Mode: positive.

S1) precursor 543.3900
[125.096,100]
[127.112,75] (C8H15O+)
[107.086,57] (C8H11+)
[193.159,53] (C13H21O+)
[143.107,52] (C8H15O2+)
[109.101,50] (C8H13+)
[71.050,46] (C4H7O+)
[155.107,46] (C9H15O2+)
[149.096,45] (C10H13O+)
[59.050,41] (C3H7O+)
[133.101,40]
[95.086,40] (C7H11+)
[165.128,40] (C11H17O+)
[121.101,38]
[211.170,37] (C13H23O2+)
[147.117,37] (C11H15+)
[99.044,36] (C5H7O2+)
[93.070,36] (C7H9+)
[471.348,35] (C30H47O4+ (H8O4 lost))
[221.155,33] (C14H21O2+)
[163.112,32] (C11H15O+)
[127.076,32] (C7H11O2+)
[81.070,32] (C6H9+)
[109.065,31] (C7H9O+)
[123.081,30]
[119.086,30] (C9H11+)
[489.358,29] (C30H49O5+ (3 H2O lost))
[151.112,29] (C10H15O+)
[153.091,29] (C9H13O2+)
[141.091,28] (C8H13O2+)
[135.117,25] (C10H15+)
[111.080,25] (C7H11O+)
[175.149,25] (C13H19+)
[159.117,25] (C12H15+)
[209.154,24] (C13H21O2+)
[105.070,24] (C8H9+)
ID: Best ion formula, uncertain: C30H55O8+. Estimated probability 0.51. Eluted at 254 s.
Chance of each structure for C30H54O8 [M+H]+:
  CC(C)(O)C1CCC(C)(C2CCC(C)(C(O)CCC(O)C3(C)CCC(C4(C)CCC(C(C)(C)O)O4)O3)O2)O1 (0.07)
  CC(C)(O)C1CCC(C)(C(O)CCC(C)(O)C2CCC3OC(C4(C)CCC(C(C)(C)O)O4)CCC3(C)O2)O1 (in silico) (0.07)
  something else (0.86)

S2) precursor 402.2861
[367.248,100] (C21H35O5+ (H2O + NH3 lost))
[125.096,90]
[209.154,75] (C13H21O2+)
[109.101,68] (C8H13+)
[95.086,59] (C7H11+)
[293.211,56] (C18H29O3+)
[81.070,54] (C6H9+)
[93.070,49] (C7H9+)
[151.112,47] (C10H15O+)
[133.101,45]
[121.101,43]
[107.086,42] (C8H11+)
[123.081,41]
[119.085,40] (C9H11+)
[67.055,40] (C5H7+)
[275.200,35] (C18H27O2+)
[71.050,32] (C4H7O+)
[85.065,28] (C5H9O+)
[99.080,28] (C6H11O+)
[69.070,27] (C5H9+)
[83.086,26] (C6H11+)
[247.206,26]
[147.117,25] (C11H15+)
[173.133,25] (C13H17+)
[361.236,24]
[79.054,24] (C6H7+)
[191.143,24] (C13H19O+)
[109.065,24] (C7H9O+)
[127.112,24] (C8H15O+)
[97.101,23] (C7H13+)
[99.044,23] (C5H7O2+)
[71.086,23] (C5H11+)
[95.049,22] (C6H7O+)
[111.081,21] (C7H11O+)
[145.101,21] (C11H13+)
[55.055,21] (C4H7+)
ID: Likely formula C21H36O6 ([M+NH4]+, ion C21H40NO6+). Estimated probability 0.76. Eluted at 298 s.

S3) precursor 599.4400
[89.060,100] (C4H9O2+)
[133.086,41]
[85.101,26] (C6H13+)
[71.086,25] (C5H11+)
[57.070,21] (C4H9+)
[87.044,11] (C4H7O2+)
[177.112,10] (C8H17O4+)
[57.034,10] (C3H5O+)
[125.096,8]
[73.065,7] (C4H9O+)
[95.086,7] (C7H11+)
[117.091,7] (C6H13O2+)
[81.070,6] (C6H9+)
[107.086,6] (C8H11+)
[83.086,6] (C6H11+)
[59.050,6] (C3H7O+)
[447.349,6]
[157.122,5] (C9H17O2+)
[93.070,5] (C7H9+)
[109.101,5] (C8H13+)
[99.044,5] (C5H7O2+)
[99.081,4] (C6H11O+)
[121.101,4]
[99.117,4]
[227.201,4]
[97.101,4]
[67.055,4]
[229.217,3]
[119.085,3]
[55.055,3]
[69.070,3]
ID: Tentatively CCCCCCCCCCOCCOCCOCCOCCOCCOCCOCCOCCOCCOCCO or a related isomer (C30H62O11, [M+H]+). Estimated probability 0.57. Eluted at 310 s.
Chance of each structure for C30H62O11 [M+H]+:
  CCCCCCCCCCOCCOCCOCCOCCOCCOCCOCCOCCOCCOCCO (0.57)
  CCCCCCC(CCC)OCCOCCOCCOCCOCCOCCOCCOCCOCCOCCO (0.03)
  something else (0.40)

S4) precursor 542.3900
[103.039,100] (C4H7O3+)
[89.060,65] (C4H9O2+)
[71.086,38] (C5H11+)
[125.096,37]
[85.101,35] (C6H13+)
[57.070,33] (C4H9+)
[133.086,28]
[97.101,27] (C7H13+)
[95.086,25] (C7H11+)
[227.128,24] (C12H19O4+)
[81.070,23] (C6H9+)
[109.101,22] (C8H13+)
[107.086,22] (C8H11+)
[87.044,22] (C4H7O2+)
[59.050,19] (C3H7O+)
[83.086,18] (C6H11+)
[103.075,17] (C5H11O2+)
[67.055,15] (C5H7+)
[93.070,14] (C7H9+)
[189.112,14] (C9H17O4+)
[69.070,13] (C5H9+)
[121.101,13]
[447.349,11]
[71.050,11] (C4H7O+)
[123.081,11]
[133.101,10]
[135.117,10] (C10H15+)
[73.065,10] (C4H9O+)
[55.055,10] (C4H7+)
[119.085,10] (C9H11+)
[177.112,10] (C8H17O4+)
[155.106,10] (C9H15O2+)
[147.065,9] (C6H11O4+)
[245.138,9] (C12H21O5+)
[123.117,9] (C9H15+)
[111.081,9] (C7H11O+)
ID: Tentatively CCCCCCCCCCOCCOCCOCCOCCOCCOCCOCCOCC(=O)O or a related isomer (C26H52O10, [M+NH4]+). Estimated probability 0.56. Eluted at 311 s.
Chance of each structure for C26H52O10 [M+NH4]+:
  CCCCCCCCCCOCCOCCOCCOCCOCCOCCOCCOCC(=O)O (0.56)
  something else (0.44)

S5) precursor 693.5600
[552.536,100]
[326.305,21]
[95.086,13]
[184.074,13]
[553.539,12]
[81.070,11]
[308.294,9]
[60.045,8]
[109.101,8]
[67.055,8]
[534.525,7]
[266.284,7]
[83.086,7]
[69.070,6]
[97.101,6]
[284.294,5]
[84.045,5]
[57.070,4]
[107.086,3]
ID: Tentative formulas, best first: C41H77N2O4S+ (100% of fragment height). Fragments with one fitting formula: 109.101 C8H13+, 97.101 C7H13+, 95.086 C7H11+, 83.086 C6H11+, 81.070 C6H9+, 69.070 C5H9+, 67.055 C5H7+, 60.045 C2H6NO+. Eluted at 315 s.

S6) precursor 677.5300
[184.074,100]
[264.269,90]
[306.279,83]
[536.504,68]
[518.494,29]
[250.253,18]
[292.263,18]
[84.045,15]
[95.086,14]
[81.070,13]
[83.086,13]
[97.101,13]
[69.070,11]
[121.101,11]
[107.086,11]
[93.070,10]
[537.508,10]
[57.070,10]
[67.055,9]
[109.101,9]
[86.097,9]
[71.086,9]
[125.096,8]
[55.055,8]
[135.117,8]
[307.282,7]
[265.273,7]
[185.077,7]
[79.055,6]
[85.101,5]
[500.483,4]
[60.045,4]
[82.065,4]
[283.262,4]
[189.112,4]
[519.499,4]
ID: Fragments with one fitting formula: 135.117 C10H15+, 109.101 C8H13+, 107.086 C8H11+, 97.101 C7H13+, 95.086 C7H11+, 93.070 C7H9+, 86.097 C5H12N+, 85.101 C6H13+, 84.045 C4H6NO+, 83.086 C6H11+, 81.070 C6H9+, 79.055 C6H7+, 71.086 C5H11+, 69.070 C5H9+, 67.055 C5H7+, 57.070 C4H9+, 55.055 C4H7+. Eluted at 331 s.

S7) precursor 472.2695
[91.054,100] (C7H7+)
[111.117,50] (C8H15+)
[69.070,21] (C5H9+)
[199.169,15] (C12H23O2+)
[453.336,5]
[57.070,4]
[127.112,4]
[454.340,4]
[95.086,3]
[109.101,3]
[81.070,3]
ID: Tentatively CC(C)C(=O)OCC(C)(C)C(OC(=O)c1ccccc1C(=O)OCc1ccccc1)C(C)C or a related isomer (C27H34O6, [M+NH4]+). Class: Benzene and substituted derivatives. Estimated probability 0.52. Eluted at 337 s.
Chance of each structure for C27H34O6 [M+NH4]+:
  CC(C)C(=O)OCC(C)(C)C(OC(=O)c1ccccc1C(=O)OCc1ccccc1)C(C)C (0.52)
  CCC(OC(=O)c1ccccc1C(=O)OCc1ccccc1)C(C)C(C)(C)OC(=O)C(C)C (0.03)
  something else (0.45)

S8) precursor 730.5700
[184.073,100] (C5H15NO4P+)
[59.050,71] (C3H7O+)
[173.154,17] (C10H21O2+)
[73.029,15] (C3H5O2+)
[57.070,14] (C4H9+)
[115.112,12] (C7H15O+)
[86.097,10] (C5H12N+)
[87.044,9] (C4H7O2+)
[117.091,8] (C6H13O2+)
[339.289,6] (C21H39O3+)
[71.086,6] (C5H11+)
[89.060,6]
[95.086,6] (C7H11+)
[97.101,5] (C7H13+)
[81.070,5] (C6H9+)
[227.128,5] (C12H19O4+)
[125.000,4] (C2H6O4P+)
[69.070,4] (C5H9+)
[85.101,4] (C6H13+)
[109.101,4]
[83.086,4]
[125.096,3]
[133.086,3]
[338.277,3]
ID: Best ion formula, uncertain: C41H81NO7P+. Estimated probability 0.83. Eluted at 337 s.

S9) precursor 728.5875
[89.060,100]
[81.070,87] (C6H9+)
[95.086,83] (C7H11+)
[57.070,59] (C4H9+)
[133.086,50]
[337.273,47] (C21H37O3+)
[71.086,44] (C5H11+)
[85.101,42] (C6H13+)
[109.101,41] (C8H13+)
[69.070,39] (C5H9+)
[121.101,38]
[67.055,37] (C5H7+)
[97.101,33] (C7H13+)
[93.070,33] (C7H9+)
[123.117,33] (C9H15+)
[83.086,31] (C6H11+)
[87.044,29] (C4H7O2+)
[135.117,28] (C10H15+)
[107.086,27] (C8H11+)
[125.096,27]
[133.101,26]
[149.096,23] (C10H13O+)
[99.044,23] (C5H7O2+)
[57.034,23] (C3H5O+)
[447.346,23]
[55.055,20] (C4H7+)
[184.073,13] (C9H12O4+•)
[85.065,13] (C5H9O+)
[401.229,13]
[123.081,12]
[109.065,12] (C7H9O+)
[79.054,11] (C6H7+)
[60.045,11]
[95.049,11] (C6H7O+)
[167.106,11] (C10H15O2+)
[105.070,11] (C8H9+)
ID: Likely formula C38H78O11 ([M+NH4]+, ion C38H82NO11+). Class: Organooxygen compounds. This scan alone may not settle the call. Estimated probability 0.84. Eluted at 374 s.
Chance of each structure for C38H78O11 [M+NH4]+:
  CCCCCCCCCCCCCCCCCCOCCOCCOCCOCCOCCOCCOCCOCCOCCOCCO (0.09)
  CCCCCCCCCCCCCCOCC(C)OCC(C)OCC(C)OCC(C)OCCOCCOCCOCCOCCOCCO (0.08)
  CCCCCCCCCCCCCCCOCC(C)OCC(C)OCC(C)OCCOCCOCCOCCOCCOCCOCCO (0.04)
  CCCCCCCCCCCCOCC(C)OCC(C)OCC(C)OCC(C)OCC(C)OCC(C)OCCOCCOCCOCCO (0.04)
  CCCCCCCCCCCCCCCCOCC(C)OCC(C)OCCOCCOCCOCCOCCOCCOCCOCCO (in silico) (0.03)
  something else (0.72)

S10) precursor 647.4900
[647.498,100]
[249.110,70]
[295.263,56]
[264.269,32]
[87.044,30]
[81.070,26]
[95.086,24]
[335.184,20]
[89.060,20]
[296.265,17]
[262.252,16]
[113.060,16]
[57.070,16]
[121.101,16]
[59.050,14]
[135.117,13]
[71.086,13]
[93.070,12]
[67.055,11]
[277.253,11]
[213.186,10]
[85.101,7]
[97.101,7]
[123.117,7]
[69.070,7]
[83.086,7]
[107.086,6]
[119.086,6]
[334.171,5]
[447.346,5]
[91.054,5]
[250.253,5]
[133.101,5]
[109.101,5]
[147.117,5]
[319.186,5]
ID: Fragments with one fitting formula: 147.117 C11H15+, 135.117 C10H15+, 123.117 C9H15+, 119.086 C9H11+, 109.101 C8H13+, 107.086 C8H11+, 97.101 C7H13+, 95.086 C7H11+, 93.070 C7H9+, 91.054 C7H7+, 89.060 C4H9O2+, 87.044 C4H7O2+, 85.101 C6H13+, 83.086 C6H11+, 81.070 C6H9+, 71.086 C5H11+, 69.070 C5H9+, 67.055 C5H7+, 59.050 C3H7O+, 57.070 C4H9+. Eluted at 403 s.

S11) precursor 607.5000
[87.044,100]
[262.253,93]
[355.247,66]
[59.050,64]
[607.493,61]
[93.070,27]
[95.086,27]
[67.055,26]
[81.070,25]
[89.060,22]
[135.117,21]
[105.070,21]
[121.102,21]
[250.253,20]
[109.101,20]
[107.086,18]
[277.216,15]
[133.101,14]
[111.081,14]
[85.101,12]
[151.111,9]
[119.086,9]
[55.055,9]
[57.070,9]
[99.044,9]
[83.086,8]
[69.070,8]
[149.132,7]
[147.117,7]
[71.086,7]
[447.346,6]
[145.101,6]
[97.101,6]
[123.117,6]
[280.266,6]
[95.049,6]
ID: Fragments with one fitting formula: 149.132 C11H17+, 147.117 C11H15+, 145.101 C11H13+, 135.117 C10H15+, 123.117 C9H15+, 119.086 C9H11+, 111.081 C7H11O+, 109.101 C8H13+, 107.086 C8H11+, 105.070 C8H9+, 99.044 C5H7O2+, 97.101 C7H13+, 95.086 C7H11+, 95.049 C6H7O+, 93.070 C7H9+, 89.060 C4H9O2+, 87.044 C4H7O2+, 85.101 C6H13+, 83.086 C6H11+, 81.070 C6H9+, 71.086 C5H11+, 69.070 C5H9+, 67.055 C5H7+, 59.050 C3H7O+, 57.070 C4H9+, 55.055 C4H7+. Eluted at 406 s.

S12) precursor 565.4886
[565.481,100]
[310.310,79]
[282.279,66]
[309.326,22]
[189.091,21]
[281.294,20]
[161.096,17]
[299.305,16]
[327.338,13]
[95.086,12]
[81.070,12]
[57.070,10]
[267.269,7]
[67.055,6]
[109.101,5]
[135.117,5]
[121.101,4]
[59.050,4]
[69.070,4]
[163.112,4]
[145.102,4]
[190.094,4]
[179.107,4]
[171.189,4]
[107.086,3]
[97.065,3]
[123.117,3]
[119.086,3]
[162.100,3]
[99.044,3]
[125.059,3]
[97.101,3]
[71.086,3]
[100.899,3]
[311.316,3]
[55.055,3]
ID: Fragments with one fitting formula: 135.117 C10H15+, 109.101 C8H13+, 95.086 C7H11+, 81.070 C6H9+, 69.070 C5H9+, 67.055 C5H7+, 59.050 C3H7O+, 57.070 C4H9+. Eluted at 409 s.

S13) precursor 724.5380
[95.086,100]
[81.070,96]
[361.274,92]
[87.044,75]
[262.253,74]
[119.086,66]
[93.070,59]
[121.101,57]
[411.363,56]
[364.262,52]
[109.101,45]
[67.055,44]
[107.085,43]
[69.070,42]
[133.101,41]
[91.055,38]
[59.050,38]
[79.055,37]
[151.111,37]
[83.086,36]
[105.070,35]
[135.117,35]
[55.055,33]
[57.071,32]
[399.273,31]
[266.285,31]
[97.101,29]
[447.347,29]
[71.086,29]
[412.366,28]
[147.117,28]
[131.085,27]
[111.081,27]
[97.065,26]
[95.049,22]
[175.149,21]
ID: Tentative formulas, best first: C41H74NO9+ (96% of fragment height). Top candidate: [M+H]+ of C41H73NO9. If C41H74NO9+: fragment formulas: 447.347 C28H47O4+, 411.363 C29H47O+, 399.273 C22H39O6+, 361.274 C23H37O3+, 266.285 C18H36N+, 262.253 C18H32N+, 175.149 C13H19+, 151.111 C10H15O+, 147.117 C11H15+, 135.117 C10H15+, 131.085 C10H11+, 119.086 C9H11+, 111.081 C7H11O+, 109.101 C8H13+, 107.085 C8H11+, 105.070 C8H9+, 97.101 C7H13+, 97.065 C6H9O+, 95.086 C7H11+, 95.049 C6H7O+, 93.070 C7H9+, 91.055 C7H7+, 87.044 C4H7O2+, 83.086 C6H11+, 81.070 C6H9+, 79.055 C6H7+, 71.086 C5H11+, 69.070 C5H9+, 67.055 C5H7+, 59.050 C3H7O+, 57.071 C4H9+, 55.055 C4H7+. Eluted at 409 s.

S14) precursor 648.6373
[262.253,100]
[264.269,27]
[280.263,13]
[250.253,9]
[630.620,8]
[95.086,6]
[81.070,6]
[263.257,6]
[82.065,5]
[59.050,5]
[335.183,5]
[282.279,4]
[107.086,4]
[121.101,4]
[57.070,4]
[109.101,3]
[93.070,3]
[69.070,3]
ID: Fragments with one fitting formula: 95.086 C7H11+, 82.065 C5H8N+, 81.070 C6H9+, 59.050 C3H7O+. Eluted at 410 s.

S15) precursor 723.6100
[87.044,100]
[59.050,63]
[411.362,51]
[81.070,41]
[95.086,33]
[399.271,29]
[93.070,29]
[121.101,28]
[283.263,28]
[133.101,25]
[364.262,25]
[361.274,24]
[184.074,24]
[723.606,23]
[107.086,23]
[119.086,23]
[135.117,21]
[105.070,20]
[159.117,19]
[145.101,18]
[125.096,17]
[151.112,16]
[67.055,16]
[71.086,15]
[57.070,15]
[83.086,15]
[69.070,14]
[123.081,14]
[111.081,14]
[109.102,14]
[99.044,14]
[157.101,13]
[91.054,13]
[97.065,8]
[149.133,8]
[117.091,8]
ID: Fragments with one fitting formula: 159.117 C12H15+, 157.101 C12H13+, 149.133 C11H17+, 145.101 C11H13+, 135.117 C10H15+, 119.086 C9H11+, 117.091 C6H13O2+, 111.081 C7H11O+, 109.102 C8H13+, 107.086 C8H11+, 105.070 C8H9+, 99.044 C5H7O2+, 97.065 C6H9O+, 95.086 C7H11+, 93.070 C7H9+, 91.054 C7H7+, 87.044 C4H7O2+, 83.086 C6H11+, 81.070 C6H9+, 71.086 C5H11+, 69.070 C5H9+, 67.055 C5H7+, 59.050 C3H7O+, 57.070 C4H9+. Eluted at 411 s.

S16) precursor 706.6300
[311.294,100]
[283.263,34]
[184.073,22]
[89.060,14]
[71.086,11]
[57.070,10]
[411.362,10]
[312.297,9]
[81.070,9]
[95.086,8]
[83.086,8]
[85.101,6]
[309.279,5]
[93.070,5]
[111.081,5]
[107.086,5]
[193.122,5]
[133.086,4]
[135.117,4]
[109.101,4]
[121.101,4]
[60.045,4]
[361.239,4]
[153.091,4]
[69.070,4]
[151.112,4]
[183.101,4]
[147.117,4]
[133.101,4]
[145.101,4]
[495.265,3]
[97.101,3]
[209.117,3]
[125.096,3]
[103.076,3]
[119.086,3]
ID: Fragments with one fitting formula: 95.086 C7H11+, 89.060 C4H9O2+, 85.101 C6H13+, 83.086 C6H11+, 81.070 C6H9+, 71.086 C5H11+, 57.070 C4H9+. Eluted at 413 s.

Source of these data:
Sample origin: Homo sapiens
Instrument: Q Exactive
Preparation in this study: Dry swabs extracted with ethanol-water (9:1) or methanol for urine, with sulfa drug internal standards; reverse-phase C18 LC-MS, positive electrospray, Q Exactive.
Method: C18 positive ESI, Q Exactive
Material: arm skin
Clinical group: healthy
Extract: ethanol-water (9:1)
Data set: Amerindians UrbanizationGradient
Repository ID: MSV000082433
